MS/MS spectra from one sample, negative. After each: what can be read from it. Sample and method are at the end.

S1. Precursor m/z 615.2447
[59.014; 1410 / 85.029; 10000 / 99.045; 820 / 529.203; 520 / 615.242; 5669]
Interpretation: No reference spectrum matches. Formula: undetermined. Low-mass fragments fit 99.045 C5H7O2-, 85.029 C4H5O2-, 59.014 C2H3O2-. Collision energy 27.5.

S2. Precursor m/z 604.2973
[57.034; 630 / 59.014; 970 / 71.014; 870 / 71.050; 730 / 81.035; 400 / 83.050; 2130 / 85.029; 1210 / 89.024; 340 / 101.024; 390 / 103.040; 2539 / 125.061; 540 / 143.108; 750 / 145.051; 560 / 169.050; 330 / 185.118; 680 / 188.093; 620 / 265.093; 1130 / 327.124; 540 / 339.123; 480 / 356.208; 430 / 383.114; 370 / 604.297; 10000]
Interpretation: C28H46NO13-; most likely C28H47NO13 as [M-H]-. No structure assigned. Estimated probability 0.80. Collision energy 27.5.
Annotated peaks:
  604.297: precursor
  356.208: C18H30NO6-
  327.124: C19H19O5-
  188.093: C8H14NO4-
  185.118: C10H17O3-
  169.050: C8H9O4-
  145.051: C6H9O4-
  143.108: C8H15O2-
  125.061: C7H9O2-
  103.040: C4H7O3-
  101.024: C4H5O3-
  89.024: C3H5O3-
  85.029: C4H5O2-
  83.050: C5H7O-
  81.035: C5H5O-
  71.050: C4H7O-
  71.014: C3H3O2-
  59.014: C2H3O2-
  57.034: C3H5O-

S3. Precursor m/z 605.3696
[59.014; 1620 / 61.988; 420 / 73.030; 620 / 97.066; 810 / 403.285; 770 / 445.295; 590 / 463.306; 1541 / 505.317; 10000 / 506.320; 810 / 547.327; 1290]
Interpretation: Tentative composition C34H53O9-. Estimated probability 0.60. Collision energy 27.5.
Annotated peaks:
  505.317: C29H45O7-
  463.306: C27H43O6-
  403.285: C25H39O4-
  97.066: C6H9O-
  73.030: C3H5O2-
  59.014: C2H3O2-

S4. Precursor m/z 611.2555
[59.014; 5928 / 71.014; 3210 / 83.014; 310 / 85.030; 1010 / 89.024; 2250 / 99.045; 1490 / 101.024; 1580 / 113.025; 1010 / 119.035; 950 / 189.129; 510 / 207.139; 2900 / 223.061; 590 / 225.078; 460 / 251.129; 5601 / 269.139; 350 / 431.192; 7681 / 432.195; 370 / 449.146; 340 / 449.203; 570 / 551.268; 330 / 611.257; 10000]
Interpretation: C26H43O16-; most likely C26H44O16 as [M-H]-. No structure assigned. Estimated probability 0.91. Collision energy 27.5.
Annotated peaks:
  611.257: precursor
  449.203: C20H33O11-
  269.139: C14H21O5-
  251.129: C14H19O4-
  225.078: C11H13O5-
  223.061: C11H11O5-
  207.139: C13H19O2-
  189.129: C13H17O-
  119.035: C4H7O4-
  113.025: C5H5O3-
  101.024: C4H5O3-
  99.045: C5H7O2-
  89.024: C3H5O3-
  85.030: C4H5O2-
  83.014: C4H3O2-
  71.014: C3H3O2-
  59.014: C2H3O2-

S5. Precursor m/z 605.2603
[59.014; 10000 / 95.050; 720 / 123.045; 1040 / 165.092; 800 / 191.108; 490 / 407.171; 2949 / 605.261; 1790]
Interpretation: Tentative composition C31H41O12-. Estimated probability 0.89. Collision energy 27.5.
Annotated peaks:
  605.261: precursor
  191.108: C12H15O2-
  165.092: C10H13O2-
  123.045: C7H7O2-
  95.050: C6H7O-
  59.014: C2H3O2-

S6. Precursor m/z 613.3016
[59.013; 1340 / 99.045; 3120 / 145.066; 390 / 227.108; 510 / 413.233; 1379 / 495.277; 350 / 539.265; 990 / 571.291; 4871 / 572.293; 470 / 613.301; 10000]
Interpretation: Composition C34H45O10-; not identified further. Collision energy 27.5.

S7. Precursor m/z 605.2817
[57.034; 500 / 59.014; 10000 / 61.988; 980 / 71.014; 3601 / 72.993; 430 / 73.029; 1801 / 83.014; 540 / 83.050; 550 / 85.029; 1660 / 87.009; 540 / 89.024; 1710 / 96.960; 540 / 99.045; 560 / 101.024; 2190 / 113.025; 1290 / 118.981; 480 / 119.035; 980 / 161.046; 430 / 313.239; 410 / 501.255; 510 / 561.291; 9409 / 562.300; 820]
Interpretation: C28H45O14-; most likely C28H46O14 as [M-H]-. No structure assigned. Estimated probability 0.81. Collision energy 27.5.
Annotated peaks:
  501.255: C21H41O13-
  313.239: C18H33O4-
  161.046: C6H9O5-
  119.035: C4H7O4-
  113.025: C5H5O3-
  101.024: C4H5O3-
  99.045: C5H7O2-
  89.024: C3H5O3-
  87.009: C3H3O3-
  85.029: C4H5O2-
  83.050: C5H7O-
  83.014: C4H3O2-
  73.029: C3H5O2-
  72.993: C2HO3-
  71.014: C3H3O2-
  59.014: C2H3O2-
  57.034: C3H5O-

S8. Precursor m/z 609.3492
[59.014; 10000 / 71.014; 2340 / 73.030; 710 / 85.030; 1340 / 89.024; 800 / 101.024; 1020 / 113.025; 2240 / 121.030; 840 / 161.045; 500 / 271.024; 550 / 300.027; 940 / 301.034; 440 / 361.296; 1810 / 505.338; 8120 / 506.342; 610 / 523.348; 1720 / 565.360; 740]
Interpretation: C29H53O13-; most likely C29H54O13 as [M-H]-. No structure assigned. Estimated probability 0.86. Collision energy 27.5.
Annotated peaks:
  565.360: C28H53O11-
  505.338: C26H49O9-
  361.296: C20H41O5-
  161.045: C6H9O5-
  121.030: C7H5O2-
  113.025: C5H5O3-
  101.024: C4H5O3-
  89.024: C3H5O3-
  85.030: C4H5O2-
  73.030: C3H5O2-
  71.014: C3H3O2-
  59.014: C2H3O2-

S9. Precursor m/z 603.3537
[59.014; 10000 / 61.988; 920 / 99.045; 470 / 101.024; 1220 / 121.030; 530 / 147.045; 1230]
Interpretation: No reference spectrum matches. Candidate ion formulas, none certain: C34H51O9- 0.85. The first would be C34H52O9 as [M-H]-. Under C34H51O9-: fragments: 147.045 C9H7O2-, 121.030 C7H5O2-, 101.024 C4H5O3-, 99.045 C5H7O2-, 59.014 C2H3O2-. Collision energy 27.5.

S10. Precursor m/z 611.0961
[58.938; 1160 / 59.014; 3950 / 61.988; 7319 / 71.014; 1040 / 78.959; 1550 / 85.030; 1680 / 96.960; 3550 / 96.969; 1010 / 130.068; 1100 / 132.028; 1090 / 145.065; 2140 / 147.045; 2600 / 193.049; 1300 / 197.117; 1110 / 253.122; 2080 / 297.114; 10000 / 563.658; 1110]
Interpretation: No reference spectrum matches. Formula: undetermined. Low-mass fragments fit 85.030 C4H5O2-, 71.014 C3H3O2-, 59.014 C2H3O2-. Collision energy 27.5.

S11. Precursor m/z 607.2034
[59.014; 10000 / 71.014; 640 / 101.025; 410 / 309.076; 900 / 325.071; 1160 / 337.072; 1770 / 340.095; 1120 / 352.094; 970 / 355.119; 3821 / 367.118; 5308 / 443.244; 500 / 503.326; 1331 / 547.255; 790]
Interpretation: C29H35O14-; most likely C27H32O12 as [M+CH3COO]-. No structure assigned. Estimated probability 0.73. Collision energy 27.5.
Chance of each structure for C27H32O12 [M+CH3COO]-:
  COc1cc(C2Oc3c(OC)cc(C=CC=O)cc3C2COC2OC(CO)C(O)C(O)C2O)cc(OC)c1O 0.16
  none of these 0.84
Annotated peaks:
  355.119: C20H19O6-
  340.095: C19H16O6-•
  337.072: C19H13O6-
  101.025: C4H5O3-
  71.014: C3H3O2-
  59.014: C2H3O2-

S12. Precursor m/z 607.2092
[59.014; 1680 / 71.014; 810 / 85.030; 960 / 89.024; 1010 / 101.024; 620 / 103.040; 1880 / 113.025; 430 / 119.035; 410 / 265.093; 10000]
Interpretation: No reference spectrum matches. Candidate ion formulas, none certain: C26H41O12P2- 0.33. Low-mass fragments fit 103.040 C4H7O3-, 101.024 C4H5O3-, 89.024 C3H5O3-, 85.030 C4H5O2-, 71.014 C3H3O2-, 59.014 C2H3O2-. Collision energy 27.5.

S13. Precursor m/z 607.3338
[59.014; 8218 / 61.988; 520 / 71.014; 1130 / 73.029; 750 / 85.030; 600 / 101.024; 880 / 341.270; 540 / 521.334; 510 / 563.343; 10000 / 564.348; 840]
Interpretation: C29H51O13-; most likely C29H52O13 as [M-H]-. No structure assigned. Estimated probability 0.86. Collision energy 27.5.
Annotated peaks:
  563.343: C28H51O11-
  521.334: C26H49O10-
  341.270: C20H37O4-
  101.024: C4H5O3-
  85.030: C4H5O2-
  73.029: C3H5O2-
  71.014: C3H3O2-
  59.014: C2H3O2-

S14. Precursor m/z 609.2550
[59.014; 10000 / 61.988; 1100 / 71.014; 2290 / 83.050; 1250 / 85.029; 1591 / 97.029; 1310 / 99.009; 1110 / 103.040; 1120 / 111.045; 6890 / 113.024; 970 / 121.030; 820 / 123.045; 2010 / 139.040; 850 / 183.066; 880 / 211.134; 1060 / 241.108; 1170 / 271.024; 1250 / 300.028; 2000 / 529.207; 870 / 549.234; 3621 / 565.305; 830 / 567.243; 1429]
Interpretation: Tentative composition C30H41O13-. Estimated probability 0.81. Collision energy 27.5.
Annotated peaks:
  300.028: C15H8O7-•
  211.134: C12H19O3-
  183.066: C9H11O4-
  139.040: C7H7O3-
  123.045: C7H7O2-
  121.030: C7H5O2-
  113.024: C5H5O3-
  111.045: C6H7O2-
  103.040: C4H7O3-
  99.009: C4H3O3-
  97.029: C5H5O2-
  85.029: C4H5O2-
  83.050: C5H7O-
  71.014: C3H3O2-
  59.014: C2H3O2-

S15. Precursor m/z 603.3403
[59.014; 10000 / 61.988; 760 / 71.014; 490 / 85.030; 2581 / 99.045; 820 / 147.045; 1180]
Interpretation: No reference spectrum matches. Candidate ion formulas, none certain: C31H47N4O8- 0.15. Low-mass fragments fit 99.045 C5H7O2-, 85.030 C4H5O2-, 59.014 C2H3O2-. Collision energy 27.5.

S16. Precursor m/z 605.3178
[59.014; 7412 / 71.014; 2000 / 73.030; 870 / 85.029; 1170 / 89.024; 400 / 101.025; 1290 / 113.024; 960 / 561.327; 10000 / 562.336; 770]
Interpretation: C29H49O13-; most likely C29H50O13 as [M-H]-. No structure assigned. Estimated probability 0.93. Collision energy 27.5.
Annotated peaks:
  113.024: C5H5O3-
  101.025: C4H5O3-
  89.024: C3H5O3-
  85.029: C4H5O2-
  73.030: C3H5O2-
  71.014: C3H3O2-
  59.014: C2H3O2-

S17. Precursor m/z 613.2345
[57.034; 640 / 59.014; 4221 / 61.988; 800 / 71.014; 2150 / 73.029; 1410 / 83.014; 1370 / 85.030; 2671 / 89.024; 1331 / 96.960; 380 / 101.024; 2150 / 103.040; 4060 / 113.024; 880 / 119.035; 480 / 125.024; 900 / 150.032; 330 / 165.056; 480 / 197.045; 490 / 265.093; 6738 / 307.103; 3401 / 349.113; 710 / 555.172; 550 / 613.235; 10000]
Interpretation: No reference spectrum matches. Formula: undetermined. Low-mass fragments fit 125.024 C6H5O3-, 113.024 C5H5O3-, 103.040 C4H7O3-, 101.024 C4H5O3-, 89.024 C3H5O3-, 85.030 C4H5O2-, 83.014 C4H3O2-, 73.029 C3H5O2-, 71.014 C3H3O2-, 59.014 C2H3O2-, 57.034 C3H5O-. Collision energy 27.5.

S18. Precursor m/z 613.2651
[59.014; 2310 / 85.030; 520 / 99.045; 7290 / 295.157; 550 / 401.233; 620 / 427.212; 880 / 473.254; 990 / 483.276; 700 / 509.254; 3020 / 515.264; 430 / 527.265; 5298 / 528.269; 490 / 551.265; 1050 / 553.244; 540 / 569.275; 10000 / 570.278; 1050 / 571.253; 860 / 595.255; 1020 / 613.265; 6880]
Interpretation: C33H41O11-; most likely C33H42O11 as [M-H]-. No structure assigned. Collision energy 27.5.

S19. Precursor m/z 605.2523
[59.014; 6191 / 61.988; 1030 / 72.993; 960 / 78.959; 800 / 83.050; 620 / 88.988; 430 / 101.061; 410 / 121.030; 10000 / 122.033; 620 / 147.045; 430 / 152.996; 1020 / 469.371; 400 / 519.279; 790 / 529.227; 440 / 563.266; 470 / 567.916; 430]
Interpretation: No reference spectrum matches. Formula: undetermined. Low-mass fragments fit 83.050 C5H7O-, 72.993 C2HO3-, 59.014 C2H3O2-. Collision energy 27.5.

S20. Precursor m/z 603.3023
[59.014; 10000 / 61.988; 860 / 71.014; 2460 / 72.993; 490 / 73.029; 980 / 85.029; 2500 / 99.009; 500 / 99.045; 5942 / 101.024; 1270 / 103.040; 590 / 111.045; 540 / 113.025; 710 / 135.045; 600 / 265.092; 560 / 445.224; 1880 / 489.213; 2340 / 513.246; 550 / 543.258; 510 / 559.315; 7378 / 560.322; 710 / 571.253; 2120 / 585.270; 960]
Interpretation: C29H47O13-; most likely C29H48O13 as [M-H]-. No structure assigned. Estimated probability 0.84. Collision energy 27.5.
Annotated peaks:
  559.315: C28H47O11-
  489.213: C26H33O9-
  135.045: C8H7O2-
  113.025: C5H5O3-
  111.045: C6H7O2-
  103.040: C4H7O3-
  101.024: C4H5O3-
  99.045: C5H7O2-
  99.009: C4H3O3-
  85.029: C4H5O2-
  73.029: C3H5O2-
  72.993: C2HO3-
  71.014: C3H3O2-
  59.014: C2H3O2-

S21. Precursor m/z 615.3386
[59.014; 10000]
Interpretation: Tentative composition C31H51O12-. Estimated probability 0.86. Collision energy 27.5.
Annotated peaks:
  59.014: C2H3O2-

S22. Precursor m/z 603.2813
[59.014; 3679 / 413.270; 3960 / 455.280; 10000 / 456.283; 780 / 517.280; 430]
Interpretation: Tentative composition C32H43O11-. Estimated probability 0.85. Collision energy 27.5.
Annotated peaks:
  455.280: C28H39O5-
  413.270: C26H37O4-
  59.014: C2H3O2-

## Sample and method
Source given for the study: Melia azedarach
MS platform: Q Exactive
Data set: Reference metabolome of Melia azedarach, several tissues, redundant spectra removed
